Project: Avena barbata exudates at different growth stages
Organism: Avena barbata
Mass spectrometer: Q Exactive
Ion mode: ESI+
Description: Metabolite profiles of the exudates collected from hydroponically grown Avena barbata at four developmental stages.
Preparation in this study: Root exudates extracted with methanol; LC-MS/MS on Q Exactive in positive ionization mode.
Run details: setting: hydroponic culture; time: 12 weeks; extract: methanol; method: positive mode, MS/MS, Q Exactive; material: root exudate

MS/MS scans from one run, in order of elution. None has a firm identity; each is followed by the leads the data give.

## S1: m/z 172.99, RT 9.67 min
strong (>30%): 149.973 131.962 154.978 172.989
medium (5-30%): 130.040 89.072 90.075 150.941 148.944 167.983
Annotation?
Reads as inorganic or metal-containing ion.

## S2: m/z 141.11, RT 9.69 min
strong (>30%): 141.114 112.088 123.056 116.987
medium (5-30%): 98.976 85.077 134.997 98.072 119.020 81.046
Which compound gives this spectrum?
Unassigned.

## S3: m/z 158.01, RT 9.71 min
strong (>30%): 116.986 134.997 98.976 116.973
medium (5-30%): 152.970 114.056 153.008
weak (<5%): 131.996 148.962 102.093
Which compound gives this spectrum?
Reads as inorganic or metal-containing ion.

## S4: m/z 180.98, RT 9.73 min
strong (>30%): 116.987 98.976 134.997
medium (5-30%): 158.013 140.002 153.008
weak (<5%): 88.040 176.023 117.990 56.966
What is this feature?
Likely calcium adduct ion: CaC4H3N3O3+.

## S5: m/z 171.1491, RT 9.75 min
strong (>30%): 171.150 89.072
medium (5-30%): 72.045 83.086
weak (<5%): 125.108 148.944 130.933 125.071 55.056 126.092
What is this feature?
Small ions: 125.108 C7H13N2+, 89.072 C3H9N2O+, 83.086 C6H11+.

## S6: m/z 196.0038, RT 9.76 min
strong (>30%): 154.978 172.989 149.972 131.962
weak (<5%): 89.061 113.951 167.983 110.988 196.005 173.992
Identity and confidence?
Reads as inorganic or metal-containing ion.

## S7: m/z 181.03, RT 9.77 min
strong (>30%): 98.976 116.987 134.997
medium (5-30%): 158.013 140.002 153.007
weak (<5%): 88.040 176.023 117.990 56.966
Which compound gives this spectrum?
Likely calcium adduct ion: CaC9H10Na+.

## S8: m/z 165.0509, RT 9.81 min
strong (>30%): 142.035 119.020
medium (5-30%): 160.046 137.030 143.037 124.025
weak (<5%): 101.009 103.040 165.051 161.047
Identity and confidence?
Likely magnesium adduct ion: MgC6H9N2O2+.

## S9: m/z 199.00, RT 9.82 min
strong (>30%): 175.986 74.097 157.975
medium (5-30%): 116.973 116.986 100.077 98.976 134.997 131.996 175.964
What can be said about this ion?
Reads as metal adduct ion.

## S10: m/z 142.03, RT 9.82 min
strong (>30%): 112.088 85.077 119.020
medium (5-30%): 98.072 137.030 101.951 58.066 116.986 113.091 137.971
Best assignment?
Not annotated.

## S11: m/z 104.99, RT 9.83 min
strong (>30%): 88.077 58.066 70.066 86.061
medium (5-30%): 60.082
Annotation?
Not annotated.

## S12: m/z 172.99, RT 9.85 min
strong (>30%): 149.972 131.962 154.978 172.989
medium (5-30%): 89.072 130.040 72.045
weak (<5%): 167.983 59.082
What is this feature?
Reads as inorganic or metal-containing ion.

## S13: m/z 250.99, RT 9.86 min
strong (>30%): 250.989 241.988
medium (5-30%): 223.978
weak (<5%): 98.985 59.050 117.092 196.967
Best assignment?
Reads as inorganic or metal-containing ion.

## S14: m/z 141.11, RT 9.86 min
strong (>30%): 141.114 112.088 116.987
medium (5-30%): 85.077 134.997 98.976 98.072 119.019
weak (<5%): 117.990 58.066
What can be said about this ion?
Unassigned.

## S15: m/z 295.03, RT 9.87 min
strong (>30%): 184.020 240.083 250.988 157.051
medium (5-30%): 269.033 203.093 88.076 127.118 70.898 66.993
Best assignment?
Small ions: 157.051 C7H9O4+, 88.076 C4H10NO+.

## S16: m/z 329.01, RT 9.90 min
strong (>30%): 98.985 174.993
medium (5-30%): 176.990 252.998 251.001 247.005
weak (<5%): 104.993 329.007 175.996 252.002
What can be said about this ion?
Unassigned.

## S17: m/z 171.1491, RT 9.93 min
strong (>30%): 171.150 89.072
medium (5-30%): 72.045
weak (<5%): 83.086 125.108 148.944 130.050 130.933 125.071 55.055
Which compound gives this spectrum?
Small ions: 125.108 C7H13N2+, 89.072 C3H9N2O+, 83.086 C6H11+.

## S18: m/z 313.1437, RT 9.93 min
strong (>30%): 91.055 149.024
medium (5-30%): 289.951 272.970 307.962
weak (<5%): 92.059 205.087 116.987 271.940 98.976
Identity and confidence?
Small ions: 91.055 C7H7+. Often a marker: 91.055 (benzyl or tropylium); isomers are possible.

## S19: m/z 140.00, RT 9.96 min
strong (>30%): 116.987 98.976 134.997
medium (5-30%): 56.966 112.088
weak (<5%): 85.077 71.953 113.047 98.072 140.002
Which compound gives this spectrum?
Reads as inorganic or metal-containing ion.

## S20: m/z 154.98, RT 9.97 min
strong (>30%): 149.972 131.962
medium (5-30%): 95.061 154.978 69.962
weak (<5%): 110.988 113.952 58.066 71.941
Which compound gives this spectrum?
Reads as inorganic or metal-containing ion.

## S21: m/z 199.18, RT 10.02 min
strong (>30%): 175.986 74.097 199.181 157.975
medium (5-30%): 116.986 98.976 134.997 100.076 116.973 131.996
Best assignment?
Small ions: 100.076 C5H10NO+.

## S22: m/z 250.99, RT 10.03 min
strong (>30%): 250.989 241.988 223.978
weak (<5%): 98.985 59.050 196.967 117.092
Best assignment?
Reads as inorganic or metal-containing ion.

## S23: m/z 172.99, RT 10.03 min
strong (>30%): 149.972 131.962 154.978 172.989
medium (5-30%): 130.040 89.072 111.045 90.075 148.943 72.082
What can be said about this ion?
Reads as inorganic or metal-containing ion.

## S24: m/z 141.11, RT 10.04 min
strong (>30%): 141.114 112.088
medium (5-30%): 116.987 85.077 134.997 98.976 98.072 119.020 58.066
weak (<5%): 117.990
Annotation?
Unassigned.

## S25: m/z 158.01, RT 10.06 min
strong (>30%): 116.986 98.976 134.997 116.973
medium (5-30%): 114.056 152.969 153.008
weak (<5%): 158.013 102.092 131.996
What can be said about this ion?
Reads as inorganic or metal-containing ion.

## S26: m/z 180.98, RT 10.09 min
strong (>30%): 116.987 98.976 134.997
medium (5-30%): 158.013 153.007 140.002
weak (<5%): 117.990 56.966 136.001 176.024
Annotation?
Likely calcium adduct ion: CaC4H3N3O3+.

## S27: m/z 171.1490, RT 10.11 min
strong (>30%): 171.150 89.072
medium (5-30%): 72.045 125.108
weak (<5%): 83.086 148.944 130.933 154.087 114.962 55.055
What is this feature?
Small ions: 125.108 C7H13N2+, 89.072 C3H9N2O+, 83.086 C6H11+.

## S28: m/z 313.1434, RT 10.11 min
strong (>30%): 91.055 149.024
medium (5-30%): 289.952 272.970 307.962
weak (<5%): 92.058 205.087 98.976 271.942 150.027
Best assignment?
Small ions: 91.055 C7H7+. Often a marker: 91.055 (benzyl or tropylium); isomers are possible.

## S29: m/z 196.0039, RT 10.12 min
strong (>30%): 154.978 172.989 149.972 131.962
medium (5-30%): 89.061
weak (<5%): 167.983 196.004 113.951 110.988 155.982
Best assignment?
Reads as inorganic or metal-containing ion.

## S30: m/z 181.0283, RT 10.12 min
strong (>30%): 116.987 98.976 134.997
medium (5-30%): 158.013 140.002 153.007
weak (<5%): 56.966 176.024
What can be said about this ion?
Likely calcium adduct ion: CaC6H9N2O2+.

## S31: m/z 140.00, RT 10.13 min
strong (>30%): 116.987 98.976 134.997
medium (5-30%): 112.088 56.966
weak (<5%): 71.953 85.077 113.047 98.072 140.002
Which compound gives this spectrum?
Reads as inorganic or metal-containing ion.

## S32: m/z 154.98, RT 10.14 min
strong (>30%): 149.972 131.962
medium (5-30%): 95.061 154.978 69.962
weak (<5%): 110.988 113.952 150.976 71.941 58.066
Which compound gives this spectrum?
Reads as inorganic or metal-containing ion.

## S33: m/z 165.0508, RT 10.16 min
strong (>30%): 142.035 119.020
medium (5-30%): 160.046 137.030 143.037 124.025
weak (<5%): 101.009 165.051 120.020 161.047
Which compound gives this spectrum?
Likely magnesium adduct ion: MgC6H9N2O2+.

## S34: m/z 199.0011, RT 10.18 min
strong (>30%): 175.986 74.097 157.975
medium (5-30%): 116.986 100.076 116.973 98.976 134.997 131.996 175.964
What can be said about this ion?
Reads as metal adduct ion.
